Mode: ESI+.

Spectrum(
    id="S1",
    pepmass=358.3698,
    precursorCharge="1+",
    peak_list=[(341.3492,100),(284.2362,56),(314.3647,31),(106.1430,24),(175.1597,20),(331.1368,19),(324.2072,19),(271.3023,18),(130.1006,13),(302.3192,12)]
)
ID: Composition C22H48NO2+; not identified further. tR 23.2 min.

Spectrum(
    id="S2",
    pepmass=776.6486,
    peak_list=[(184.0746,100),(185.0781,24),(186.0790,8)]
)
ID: Probably PC O-36:1, C44H88NO7P, as [M+H]+. The selected precursor is its M+2 isotope peak. tR 23.2 min.

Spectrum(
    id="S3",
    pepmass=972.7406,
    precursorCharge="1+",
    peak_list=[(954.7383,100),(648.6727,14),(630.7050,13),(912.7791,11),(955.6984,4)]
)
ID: Tentative composition C54H102NO13+. tR 23.2 min.

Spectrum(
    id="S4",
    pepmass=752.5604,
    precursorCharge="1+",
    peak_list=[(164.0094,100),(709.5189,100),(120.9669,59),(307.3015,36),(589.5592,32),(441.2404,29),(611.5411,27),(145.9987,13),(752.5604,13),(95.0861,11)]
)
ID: C41H80NNaO7P+; most likely C41H80NO7P as [M+Na]+. No structure assigned. Class: Glycerophospholipids. This scan alone may not settle the call. tR 23.3 min.
Assigned peaks: m/z 95.0861 C7H11+; m/z 145.9987 C2H6NNaO3P+; m/z 164.0094 C2H8NNaO4P+; m/z 307.3015 C21H39O+; m/z 441.2404 C21H39NaO6P+; m/z 589.5592 C39H73O3+; m/z 611.5411 C39H72NaO3+; m/z 709.5189 C39H75NaO7P+; m/z 752.5604 C41H80NNaO7P+ (precursor)

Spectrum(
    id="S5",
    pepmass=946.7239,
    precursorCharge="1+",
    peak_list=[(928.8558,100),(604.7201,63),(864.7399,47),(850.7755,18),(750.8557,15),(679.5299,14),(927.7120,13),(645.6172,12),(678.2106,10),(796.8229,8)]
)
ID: Tentative composition C52H100NO13+. This scan alone may not settle the call. tR 23.3 min.

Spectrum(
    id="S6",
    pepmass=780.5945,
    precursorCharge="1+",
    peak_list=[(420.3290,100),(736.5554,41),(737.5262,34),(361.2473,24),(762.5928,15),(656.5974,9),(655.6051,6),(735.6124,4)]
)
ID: Tentative composition C45H83NO7P+. tR 23.3 min.

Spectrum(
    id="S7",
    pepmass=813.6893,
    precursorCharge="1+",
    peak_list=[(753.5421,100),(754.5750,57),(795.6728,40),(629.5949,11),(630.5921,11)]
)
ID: Composition C47H94N2O6P+; not identified further. This scan alone may not settle the call. Some main peaks are unassigned, so the spectrum may be mixed. tR 23.3 min.

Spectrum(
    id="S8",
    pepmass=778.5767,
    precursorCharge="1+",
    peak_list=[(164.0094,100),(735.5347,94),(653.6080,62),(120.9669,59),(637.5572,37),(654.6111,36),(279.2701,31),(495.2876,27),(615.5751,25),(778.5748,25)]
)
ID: C43H82NNaO7P+; most likely C43H82NO7P as [M+Na]+. No structure assigned. Class: Glycerophospholipids. tR 23.4 min.
Assigned peaks: m/z 164.0094 C2H8NNaO4P+; m/z 279.2701 C19H35O+; m/z 495.2876 C25H45NaO6P+; m/z 615.5751 C41H75O3+; m/z 735.5347 C41H77NaO7P+; m/z 778.5748 C43H82NNaO7P+ (precursor)

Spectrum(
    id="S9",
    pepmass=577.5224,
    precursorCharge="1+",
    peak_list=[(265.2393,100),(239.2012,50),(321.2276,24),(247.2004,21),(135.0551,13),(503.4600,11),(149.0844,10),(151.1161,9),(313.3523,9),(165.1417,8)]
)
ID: Tentative composition C37H69O4+. This scan alone may not settle the call. Some main peaks are unassigned, so the spectrum may be mixed. tR 23.4 min.

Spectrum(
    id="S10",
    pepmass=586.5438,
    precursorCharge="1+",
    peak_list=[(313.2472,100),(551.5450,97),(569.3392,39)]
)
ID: Tentative composition C35H72NO5+. This scan alone may not settle the call. Some main peaks are unassigned, so the spectrum may be mixed. tR 23.4 min.

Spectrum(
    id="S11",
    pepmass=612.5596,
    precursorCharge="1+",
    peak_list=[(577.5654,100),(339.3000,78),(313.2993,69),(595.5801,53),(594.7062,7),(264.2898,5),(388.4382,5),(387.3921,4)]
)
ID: Reads as inorganic or metal-containing ion. tR 23.4 min.

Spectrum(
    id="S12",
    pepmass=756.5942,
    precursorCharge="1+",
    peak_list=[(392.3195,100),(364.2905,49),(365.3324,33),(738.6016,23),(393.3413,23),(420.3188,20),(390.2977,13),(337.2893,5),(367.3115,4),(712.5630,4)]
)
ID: Tentative composition C43H83NO7P+. This scan alone may not settle the call. tR 23.4 min.
Assigned peaks: m/z 337.2893 C18H42O3P+; m/z 392.3195 C24H42NO3+; m/z 393.3413 C28H43N+•

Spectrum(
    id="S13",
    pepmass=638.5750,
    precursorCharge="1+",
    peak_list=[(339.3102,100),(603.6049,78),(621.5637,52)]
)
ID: Composition C39H76NO5+; not identified further. This scan alone may not settle the call. tR 23.5 min.

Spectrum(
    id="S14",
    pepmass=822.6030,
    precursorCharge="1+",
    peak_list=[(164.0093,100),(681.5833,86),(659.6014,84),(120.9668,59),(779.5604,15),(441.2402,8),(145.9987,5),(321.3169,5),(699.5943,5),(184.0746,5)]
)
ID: C45H86NNaO8P+; most likely C45H86NO8P as [M+Na]+. No structure assigned. Class: Glycerophospholipids. tR 23.6 min.
Assigned peaks: m/z 145.9987 C2H6NNaO3P+; m/z 164.0093 C2H8NNaO4P+; m/z 321.3169 C22H41O+; m/z 441.2402 C21H39NaO6P+; m/z 659.6014 C43H79O4+; m/z 681.5833 C43H78NaO4+; m/z 699.5943 C43H80NaO5+; m/z 779.5604 C43H81NaO8P+

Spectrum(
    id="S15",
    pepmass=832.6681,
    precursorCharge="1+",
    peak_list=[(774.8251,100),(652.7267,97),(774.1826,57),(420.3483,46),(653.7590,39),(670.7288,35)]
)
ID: Composition C48H91NNaO8+; not identified further. Another ion of the same compound would help confirm this. tR 23.6 min.

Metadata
Organism or sample type: Homo sapiens
Instrument: LTQ Orbitrap Velos
Study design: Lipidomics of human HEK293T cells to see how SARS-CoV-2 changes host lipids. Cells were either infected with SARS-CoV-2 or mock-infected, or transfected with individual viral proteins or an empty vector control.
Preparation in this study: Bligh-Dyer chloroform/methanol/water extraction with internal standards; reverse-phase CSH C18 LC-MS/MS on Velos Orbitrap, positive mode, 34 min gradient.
Time: 48 h
Strain: HEK293T
Treatment: viral protein E plasmid
Material: cells
Study: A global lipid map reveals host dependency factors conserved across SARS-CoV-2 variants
